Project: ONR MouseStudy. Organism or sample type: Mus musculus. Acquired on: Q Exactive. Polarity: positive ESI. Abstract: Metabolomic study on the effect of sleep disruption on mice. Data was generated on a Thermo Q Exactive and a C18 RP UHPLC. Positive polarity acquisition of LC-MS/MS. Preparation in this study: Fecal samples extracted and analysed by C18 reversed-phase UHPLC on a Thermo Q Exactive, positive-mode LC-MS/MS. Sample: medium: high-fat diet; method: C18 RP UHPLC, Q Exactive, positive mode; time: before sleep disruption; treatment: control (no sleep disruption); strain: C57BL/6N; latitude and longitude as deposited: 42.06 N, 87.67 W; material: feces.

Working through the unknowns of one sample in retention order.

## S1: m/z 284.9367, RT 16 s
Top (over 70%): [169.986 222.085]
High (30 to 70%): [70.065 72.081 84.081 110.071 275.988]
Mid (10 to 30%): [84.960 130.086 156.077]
Small ions: 84.081 C5H10N+, 72.081 C4H10N+, 70.065 C4H8N+.

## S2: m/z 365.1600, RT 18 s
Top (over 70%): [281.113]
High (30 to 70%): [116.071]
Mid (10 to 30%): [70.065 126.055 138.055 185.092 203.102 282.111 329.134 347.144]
Small ions: 116.071 C5H10NO2+, 70.065 C4H8N+.

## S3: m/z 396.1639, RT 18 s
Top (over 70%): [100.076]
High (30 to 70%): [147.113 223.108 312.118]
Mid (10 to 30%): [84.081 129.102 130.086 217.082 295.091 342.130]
Small ions: 147.113 C6H15N2O2+, 84.081 C5H10N+.

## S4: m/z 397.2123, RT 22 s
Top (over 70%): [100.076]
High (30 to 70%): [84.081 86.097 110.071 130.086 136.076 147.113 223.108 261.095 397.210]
Small ions: 147.113 C6H15N2O2+, 86.097 C5H12N+, 84.081 C5H10N+.

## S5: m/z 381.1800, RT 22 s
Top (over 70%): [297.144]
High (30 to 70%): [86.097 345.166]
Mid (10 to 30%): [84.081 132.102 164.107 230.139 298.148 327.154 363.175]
Small ions: 86.097 C5H12N+, 84.081 C5H10N+.

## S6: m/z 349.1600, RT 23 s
Top (over 70%): [265.118 [C13H17N2O4+ (loss of CH8O4)] 313.139 [C14H21N2O6+ (loss of 2 H2O)]]
High (30 to 70%): [72.081 [C4H10N+] 84.081 [C5H10N+] 86.096 [C5H12N+] 116.070 [C5H10NO2+] 187.108 [C8H15N2O3+]]
Mid (10 to 30%): [110.071 122.060 [C7H8NO+] 188.092 [C8H14NO4+]]
Likely formula C14H24N2O8 ([M+H]+, ion C14H25N2O8+).

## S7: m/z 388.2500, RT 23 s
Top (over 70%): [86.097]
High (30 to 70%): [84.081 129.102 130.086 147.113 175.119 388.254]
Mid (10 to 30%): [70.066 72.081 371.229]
Small ions: 147.113 C6H15N2O2+, 86.097 C5H12N+, 84.081 C5H10N+, 72.081 C4H10N+, 70.066 C4H8N+.

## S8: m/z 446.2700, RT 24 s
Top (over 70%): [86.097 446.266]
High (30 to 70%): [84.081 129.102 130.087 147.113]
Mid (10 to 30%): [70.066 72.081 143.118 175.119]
Small ions: 147.113 C6H15N2O2+, 143.118 C7H15N2O+, 130.087 C6H12NO2+, 86.097 C5H12N+, 84.081 C5H10N+, 72.081 C4H10N+, 70.066 C4H8N+.

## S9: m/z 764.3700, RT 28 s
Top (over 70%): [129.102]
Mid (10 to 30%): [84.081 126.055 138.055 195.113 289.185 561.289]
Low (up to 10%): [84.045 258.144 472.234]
Neutral losses: C8H13NO5 to 561.289. Small ions: 126.055 C6H8NO2+, 84.081 C5H10N+, 84.045 C4H6NO+.

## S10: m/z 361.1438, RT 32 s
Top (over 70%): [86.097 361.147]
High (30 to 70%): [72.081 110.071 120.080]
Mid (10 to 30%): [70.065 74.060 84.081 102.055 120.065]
Small ions: 120.080 C8H10N+, 120.065 C4H10NO3+, 102.055 C4H8NO2+, 86.097 C5H12N+, 84.081 C5H10N+, 74.060 C3H8NO+, 72.081 C4H10N+, 70.065 C4H8N+.

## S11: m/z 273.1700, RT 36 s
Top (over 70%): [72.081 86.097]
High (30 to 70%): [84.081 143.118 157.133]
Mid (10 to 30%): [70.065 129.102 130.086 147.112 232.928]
Small ions: 86.097 C5H12N+, 84.081 C5H10N+, 72.081 C4H10N+, 70.065 C4H8N+.

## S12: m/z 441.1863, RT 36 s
Top (over 70%): [357.144 [C19H21N2O5+ (loss of CH8O4)] 405.165 [C20H25N2O7+ (loss of 2 H2O)]]
High (30 to 70%): [70.065 [C4H8N+] 116.071 [C5H10NO2+] 136.076 [C8H10NO+] 280.118 [C14H18NO5+] 423.177 [C20H27N2O8+ (loss of H2O)]]
Mid (10 to 30%): [138.055 [C7H8NO2+] 279.133 [C14H19N2O4+] 406.168]
Likely formula C20H28N2O9 ([M+H]+, ion C20H29N2O9+).
Candidates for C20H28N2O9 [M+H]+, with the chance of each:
  O=C(CNC(Cc1ccc(O)cc1)C(=O)N1CCCC1C(=O)O)C(O)C(O)C(O)CO (in silico) 9%
  O=C(O)C1CCCN1C(=O)C(Cc1ccc(O)cc1)NCC1(O)OC(CO)C(O)C1O (in silico) 5%
  none of these 86%

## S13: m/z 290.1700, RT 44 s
Top (over 70%): [86.097 [C5H12N+] 90.977 120.081 [C8H10N+]]
High (30 to 70%): [86.060 [C4H8NO+] 110.071 [C5H8N3+] 131.081 [C5H11N2O2+] 132.066 [C5H10NO3+] 159.076 [C6H11N2O3+]]
Mid (10 to 30%): [70.065 [C4H8N+] 132.102 [C6H14NO2+]]
Likely formula C12H23N3O5 ([M+H]+, ion C12H24N3O5+). This scan alone may not settle the call.
Candidates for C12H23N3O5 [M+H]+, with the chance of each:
  Gly-Thr-Ile, CCC(C)C(NC(=O)C(NC(=O)CN)C(C)O)C(=O)O 6%
  Ser-Ala-Ile, CCC(C)C(NC(=O)C(C)NC(=O)C(N)CO)C(=O)O 3%
  Gly-Ile-Thr, CCC(C)C(NC(=O)CN)C(=O)NC(C(=O)O)C(C)O 3%
  none of these 88%

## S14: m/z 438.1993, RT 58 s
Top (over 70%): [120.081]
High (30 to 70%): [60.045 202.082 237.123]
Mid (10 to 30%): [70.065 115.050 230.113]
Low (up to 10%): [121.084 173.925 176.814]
Small ions: 120.081 C8H10N+, 115.050 C4H7N2O2+, 70.065 C4H8N+, 60.045 C2H6NO+.

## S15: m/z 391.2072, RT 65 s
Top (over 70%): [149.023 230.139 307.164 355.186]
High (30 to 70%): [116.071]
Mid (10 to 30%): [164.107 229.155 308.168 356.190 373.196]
Neutral losses: H2O to 373.196, 2 H2O to 355.186, C6H10O5 to 229.155. Small ions: 116.071 C5H10NO2+.

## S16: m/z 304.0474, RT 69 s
Top (over 70%): [244.027 [C9H10NO5S+ (loss of C2H4O2)]]
High (30 to 70%): [120.065 [C4H10NO3+] 286.038 [C11H12NO6S+ (loss of H2O)]]
Mid (10 to 30%): [74.060 [C3H8NO+] 85.028 [C4H5O2+] 86.097 90.977 202.017 [C7H8NO4S+] 268.027 [C11H10NO5S+ (loss of 2 H2O)] 304.048 [C11H14NO7S+ precursor]]
Tentative composition C11H14NO7S+.

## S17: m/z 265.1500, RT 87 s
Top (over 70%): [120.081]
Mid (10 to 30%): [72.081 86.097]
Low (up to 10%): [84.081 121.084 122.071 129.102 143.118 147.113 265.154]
Ranked ion formulas (unconfirmed): C9H21N4O5+ (94% of fragment height). Top candidate: [M+H]+ of C9H20N4O5. If C9H21N4O5+: main product ions: 147.113 C6H15N2O2+, 143.118 C7H15N2O+, 129.102 C6H13N2O+, 122.071 C6H8N3+, 120.081 C8H10N+, 86.097 C5H12N+, 84.081 C5H10N+, 72.081 C4H10N+.

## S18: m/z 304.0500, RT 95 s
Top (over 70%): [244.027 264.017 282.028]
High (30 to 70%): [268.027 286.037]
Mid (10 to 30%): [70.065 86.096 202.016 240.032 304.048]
Small ions: 86.096 C5H12N+, 70.065 C4H8N+.

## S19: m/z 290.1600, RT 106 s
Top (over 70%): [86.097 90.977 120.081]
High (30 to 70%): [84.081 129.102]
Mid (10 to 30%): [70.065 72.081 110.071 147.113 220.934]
Small ions: 147.113 C6H15N2O2+, 110.071 C5H8N3+, 86.097 C5H12N+, 84.081 C5H10N+, 72.081 C4H10N+, 70.065 C4H8N+.

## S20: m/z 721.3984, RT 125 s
Top (over 70%): [70.065 [C4H8N+] 86.096 [C5H12N+] 221.128 [C12H17N2O2+] 306.143]
High (30 to 70%): [116.070 [C5H10NO2+] 158.092 [C6H12N3O2+] 175.119 [C6H15N4O2+] 215.113 [C8H15N4O3+] 249.124 [C13H17N2O3+] 721.401 [C32H53N10O9+ precursor]]
Tentative composition C32H53N10O9+.
Candidates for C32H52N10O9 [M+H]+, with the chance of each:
  CC(C)CC(NC(=O)C(C)NC(=O)CNC(=O)C(Cc1ccccc1)NC(=O)C(N)C(C)O)C(=O)NCC(=O)NC(CCCN=C(N)N)C(=O)O (in silico) 15%
  none of these 85%

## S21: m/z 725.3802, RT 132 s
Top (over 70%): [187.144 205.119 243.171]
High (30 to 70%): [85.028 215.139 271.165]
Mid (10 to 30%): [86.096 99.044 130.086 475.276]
Small ions: 86.096 C5H12N+, 85.028 C4H5O2+.

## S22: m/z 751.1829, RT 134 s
Top (over 70%): [423.174 [C24H27N2O3S+] 460.089 [C22H22NO6S2+]]
High (30 to 70%): [168.996 [C7H5O3S+] 580.170]
Mid (10 to 30%): [245.026 290.084 [C15H16NO3S+] 424.176 461.091 498.198 581.172]
Likely formula C37H38N2O9S3 ([M+H]+, ion C37H39N2O9S3+).
Candidates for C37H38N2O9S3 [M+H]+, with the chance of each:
  CCN(Cc1cccc(S(=O)(=O)O)c1)c1ccc(C(c2ccc(N(CC)Cc3cccc(S(=O)(=O)O)c3)cc2)c2ccccc2S(=O)(=O)O)cc1 45%
  CCN(Cc1ccccc1S(=O)(=O)O)c1ccc(C(c2ccc(N(CC)Cc3ccccc3S(=O)(=O)O)cc2)c2ccccc2S(=O)(=O)O)cc1 15%
  CCN(Cc1cccc(S(=O)(=O)O)c1)c1ccc(C(c2ccc(N(CC)Cc3cccc(S(=O)(=O)O)c3)cc2)c2ccc(S(=O)(=O)O)cc2)cc1 8%
  CCN(Cc1ccc(S(=O)(=O)O)cc1)c1ccc(C(c2ccc(N(CC)Cc3ccc(S(=O)(=O)O)cc3)cc2)c2ccccc2S(=O)(=O)O)cc1 6%
  none of these 26%

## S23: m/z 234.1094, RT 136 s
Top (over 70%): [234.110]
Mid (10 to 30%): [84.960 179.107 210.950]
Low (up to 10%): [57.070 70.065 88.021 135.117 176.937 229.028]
Tentative composition C11H17NNaO3+. Another ion of the same compound would help confirm this.

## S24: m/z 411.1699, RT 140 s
Top (over 70%): [170.093 [C7H12N3O2+]]
High (30 to 70%): [56.050 [C3H6N+] 86.097 [C5H12N+] 104.053 [C4H10NS+] 116.071 [C5H10NO2+] 120.081 [C8H10N+] 218.096]
Mid (10 to 30%): [70.065 [C4H8N+] 72.081 [C4H10N+] 153.066 [C7H9N2O2+]]
Likely Asn-Met-Phe, CSCCC(NC(=O)C(N)CC(N)=O)C(=O)NC(Cc1ccccc1)C(=O)O or a close isomer (C18H26N4O5S, [M+H]+). Likely class: Polypeptides.
Candidates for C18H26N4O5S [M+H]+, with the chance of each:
  Asn-Met-Phe, CSCCC(NC(=O)C(N)CC(N)=O)C(=O)NC(Cc1ccccc1)C(=O)O 77%
  none of these 23%

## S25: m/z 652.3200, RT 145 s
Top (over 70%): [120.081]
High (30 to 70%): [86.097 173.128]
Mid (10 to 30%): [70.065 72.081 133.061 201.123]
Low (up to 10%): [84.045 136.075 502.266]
Small ions: 120.081 C8H10N+, 86.097 C5H12N+, 84.045 C4H6NO+, 72.081 C4H10N+, 70.065 C4H8N+.

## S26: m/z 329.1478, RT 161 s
Top (over 70%): [329.147 [C16H22N2NaO4+ precursor]]
Mid (10 to 30%): [70.065 [C4H8N+] 86.097 [C5H12N+] 191.055 [C8H10NNaO3+•]]
Low (up to 10%): [72.081 [C4H10N+] 84.081 [C5H10N+] 120.081 [C8H10N+] 132.042 [C6H7NNaO+] 203.143 [C14H19O+] 204.065 [C11H10NO3+]]
Tentative composition C16H22N2NaO4+. Another ion of the same compound would help confirm this.

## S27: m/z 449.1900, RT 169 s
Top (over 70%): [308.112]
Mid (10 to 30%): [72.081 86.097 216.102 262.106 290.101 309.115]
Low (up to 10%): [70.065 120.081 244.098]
Small ions: 120.081 C8H10N+, 86.097 C5H12N+, 72.081 C4H10N+, 70.065 C4H8N+.

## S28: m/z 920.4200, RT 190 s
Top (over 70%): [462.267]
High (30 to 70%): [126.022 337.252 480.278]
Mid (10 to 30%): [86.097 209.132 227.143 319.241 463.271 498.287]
Small ions: 86.097 C5H12N+.

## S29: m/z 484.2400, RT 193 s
Top (over 70%): [359.160 [C19H23N2O5+]]
Mid (10 to 30%): [86.097 [C5H12N+] 360.163]
Low (up to 10%): [72.081 [C4H10N+] 81.070 107.086 147.117 159.117 269.128 484.242 [C26H34N3O6+ precursor]]
Tentative composition C26H34N3O6+.

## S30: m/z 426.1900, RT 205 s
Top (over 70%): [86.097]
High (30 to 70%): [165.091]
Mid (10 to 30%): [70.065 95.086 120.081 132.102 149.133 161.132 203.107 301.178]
Ranked ion formulas (unconfirmed): C24H28NO6+ (93% of fragment height). Top candidate: [M+H]+ of C24H27NO6. If C24H28NO6+: peaks explained: 301.178 C19H25O3+, 203.107 C13H15O2+, 165.091 C10H13O2+, 161.132 C12H17+, 149.133 C11H17+, 132.102 C6H14NO2+, 120.081 C8H10N+, 95.086 C7H11+, 86.097 C5H12N+, 70.065 C4H8N+.
